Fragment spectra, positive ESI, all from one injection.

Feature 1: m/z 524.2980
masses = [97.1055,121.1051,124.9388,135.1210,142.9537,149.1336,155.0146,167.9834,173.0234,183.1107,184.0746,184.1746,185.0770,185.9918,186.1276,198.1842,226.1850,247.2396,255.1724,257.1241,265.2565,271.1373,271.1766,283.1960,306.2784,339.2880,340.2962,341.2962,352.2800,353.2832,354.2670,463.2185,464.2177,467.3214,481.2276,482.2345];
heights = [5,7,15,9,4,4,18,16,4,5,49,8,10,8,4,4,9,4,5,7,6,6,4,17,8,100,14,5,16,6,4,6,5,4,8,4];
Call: The ion is C24H47NO9P+. A better scan would help confirm this. tR 6.0 min.

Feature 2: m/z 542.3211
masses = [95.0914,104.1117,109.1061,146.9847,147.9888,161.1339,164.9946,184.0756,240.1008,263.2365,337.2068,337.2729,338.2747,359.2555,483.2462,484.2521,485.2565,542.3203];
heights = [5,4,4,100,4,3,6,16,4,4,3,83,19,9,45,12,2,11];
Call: C26H50NNaO7P+; most likely C26H50NO7P as [M+Na]+. No structure assigned. Likely class: Glycerophospholipids. Estimated probability 0.99. tR 5.7 min.
Assigned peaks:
- 542.3203 C26H50NNaO7P+ (precursor)
- 359.2555 C21H36NaO3+
- 337.2729 C19H38NaO3+
- 146.9847 C4H4O4P+

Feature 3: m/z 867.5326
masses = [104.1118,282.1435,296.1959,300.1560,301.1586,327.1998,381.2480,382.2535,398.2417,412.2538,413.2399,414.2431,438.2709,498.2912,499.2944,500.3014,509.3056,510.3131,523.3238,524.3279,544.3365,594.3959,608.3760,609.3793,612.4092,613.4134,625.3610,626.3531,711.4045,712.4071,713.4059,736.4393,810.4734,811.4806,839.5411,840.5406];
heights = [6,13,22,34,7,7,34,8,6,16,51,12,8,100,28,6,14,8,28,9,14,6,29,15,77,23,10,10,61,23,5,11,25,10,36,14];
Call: Mass differences fit CO to 839.5411, C4H8 to 811.4806. Formula: undetermined. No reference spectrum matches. tR 6.2 min.

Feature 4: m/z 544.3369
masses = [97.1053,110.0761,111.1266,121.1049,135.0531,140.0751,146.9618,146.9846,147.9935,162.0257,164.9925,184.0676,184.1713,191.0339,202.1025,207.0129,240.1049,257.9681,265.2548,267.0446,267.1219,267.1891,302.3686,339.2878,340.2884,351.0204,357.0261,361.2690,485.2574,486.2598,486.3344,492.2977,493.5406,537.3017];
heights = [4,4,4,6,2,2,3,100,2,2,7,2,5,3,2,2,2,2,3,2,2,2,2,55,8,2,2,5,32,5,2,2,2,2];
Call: Best ion formula, uncertain: C28H51NO7P+. Likely class: Glycerophospholipids. A better scan would help confirm this. Estimated probability 0.71. tR 6.1 min.
Assigned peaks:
- 184.1713 C11H22NO+
- 146.9846 C4H4O4P+

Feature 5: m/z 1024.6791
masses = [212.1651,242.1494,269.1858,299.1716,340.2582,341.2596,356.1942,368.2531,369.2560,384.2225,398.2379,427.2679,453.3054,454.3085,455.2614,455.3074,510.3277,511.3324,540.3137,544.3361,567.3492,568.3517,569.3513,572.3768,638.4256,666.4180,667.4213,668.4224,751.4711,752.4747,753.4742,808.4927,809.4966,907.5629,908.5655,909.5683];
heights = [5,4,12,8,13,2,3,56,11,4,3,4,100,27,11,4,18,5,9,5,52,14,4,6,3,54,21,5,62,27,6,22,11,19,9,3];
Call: Likely Hypocrin NPDG D, CCCCCCCC(=O)NC(C)(C)C(=O)NCC(=O)NC(C(=O)NC(C)(C)C(=O)NCC(=O)NCC(=O)NC(C(=O)NC(C)(C)C(=O)NCC(=O)NC(C(=O)NC(CO)CC(C)C)C(C)C)C(C)C)C(C)C or a close isomer (C49H89N11O12, [M+H]+). Estimated probability 0.75. tR 6.1 min.
Assigned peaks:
- 907.5629 C43H75N10O11+
- 212.1651 C12H22NO2+
Structure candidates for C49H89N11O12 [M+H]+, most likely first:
- Hypocrin NPDG D, CCCCCCCC(=O)NC(C)(C)C(=O)NCC(=O)NC(C(=O)NC(C)(C)C(=O)NCC(=O)NCC(=O)NC(C(=O)NC(C)(C)C(=O)NCC(=O)NC(C(=O)NC(CO)CC(C)C)C(C)C)C(C)C)C(C)C (0.75)
- not listed (0.25)

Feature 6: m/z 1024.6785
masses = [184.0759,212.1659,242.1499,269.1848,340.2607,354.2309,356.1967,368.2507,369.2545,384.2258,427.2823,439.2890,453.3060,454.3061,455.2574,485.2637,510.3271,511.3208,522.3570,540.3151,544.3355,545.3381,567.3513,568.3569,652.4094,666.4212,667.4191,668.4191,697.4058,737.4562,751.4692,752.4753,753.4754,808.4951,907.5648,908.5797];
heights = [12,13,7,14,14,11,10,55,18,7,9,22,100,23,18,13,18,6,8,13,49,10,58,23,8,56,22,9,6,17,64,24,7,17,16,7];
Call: Likely Hypocrin NPDG D, CCCCCCCC(=O)NC(C)(C)C(=O)NCC(=O)NC(C(=O)NC(C)(C)C(=O)NCC(=O)NCC(=O)NC(C(=O)NC(C)(C)C(=O)NCC(=O)NC(C(=O)NC(CO)CC(C)C)C(C)C)C(C)C)C(C)C or a close isomer (C49H89N11O12, [M+H]+). Estimated probability 0.73. tR 6.1 min.
Assigned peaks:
- 907.5648 C43H75N10O11+
- 368.2507 C14H34N5O6+
- 212.1659 C12H22NO2+
- 184.0759 C12H10NO+
Structure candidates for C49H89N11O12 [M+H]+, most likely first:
- Hypocrin NPDG D, CCCCCCCC(=O)NC(C)(C)C(=O)NCC(=O)NC(C(=O)NC(C)(C)C(=O)NCC(=O)NCC(=O)NC(C(=O)NC(C)(C)C(=O)NCC(=O)NC(C(=O)NC(CO)CC(C)C)C(C)C)C(C)C)C(C)C (0.73)
- not listed (0.27)

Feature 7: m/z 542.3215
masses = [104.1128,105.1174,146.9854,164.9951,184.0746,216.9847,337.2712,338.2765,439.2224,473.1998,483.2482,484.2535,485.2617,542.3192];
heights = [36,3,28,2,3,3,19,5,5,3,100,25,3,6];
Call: C26H50NNaO7P+; most likely C26H50NO7P as [M+Na]+. No structure assigned. Likely class: Glycerophospholipids. Estimated probability 0.95. tR 5.8 min.
Assigned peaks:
- 542.3192 C26H50NNaO7P+ (precursor)
- 483.2482 C23H41NaO7P+ (loss of C3H9N)
- 439.2224 C21H37NaO6P+
- 337.2712 C19H38NaO3+
- 146.9854 C4H4O4P+

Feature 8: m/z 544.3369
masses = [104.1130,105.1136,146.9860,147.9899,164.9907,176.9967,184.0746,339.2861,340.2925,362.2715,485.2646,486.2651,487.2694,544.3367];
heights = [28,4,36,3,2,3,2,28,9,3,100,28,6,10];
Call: C26H52NNaO7P+; most likely C26H52NO7P as [M+Na]+. No structure assigned. Likely class: Glycerophospholipids. Estimated probability 0.93. tR 6.2 min.
Assigned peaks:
- 544.3367 C26H52NNaO7P+ (precursor)
- 485.2646 C23H43NaO7P+ (loss of C3H9N)
- 146.9860 C4H4O4P+

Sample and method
Species: Trachymyrmex septentrionalis
Acquired on: impact
Preparation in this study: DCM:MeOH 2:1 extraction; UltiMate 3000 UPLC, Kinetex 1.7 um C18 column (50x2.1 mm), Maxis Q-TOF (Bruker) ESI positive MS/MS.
This injection: extract: dichloromethane-methanol 2:1; material: ant; treatment: Trichoderma sp. JKS1921
Data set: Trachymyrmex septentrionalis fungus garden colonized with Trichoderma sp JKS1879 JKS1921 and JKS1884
